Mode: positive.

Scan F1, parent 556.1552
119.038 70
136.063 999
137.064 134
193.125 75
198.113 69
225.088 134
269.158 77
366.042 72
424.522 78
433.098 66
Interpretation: Ion formula probably C20H27N7O10P+. Eluted at 2.7 min.
Candidates for C20H26N7O10P [M+H]+, with the chance of each: Cc1cn(C2CC(OP(=O)(O)OCC3OC(n4cnc5c(N)ncnc54)CC3O)C(CO)O2)c(=O)[nH]c1=O 0.38; Cc1cn(C2CC(O)C(COP(=O)(O)OC3CC(n4cnc5c(N)ncnc54)OC3CO)O2)c(=O)[nH]c1=O 0.10; none of these 0.52

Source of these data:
Species named by the depositors: Scleractinia
Acquired on: maXis
Preparation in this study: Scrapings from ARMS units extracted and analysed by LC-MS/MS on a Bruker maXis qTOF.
Method: maXis qTOF LC-MS
Setting: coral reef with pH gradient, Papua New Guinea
Material: ARMS unit scrapings
Project: Papua New Guinea pH gradient ARMS
Accession: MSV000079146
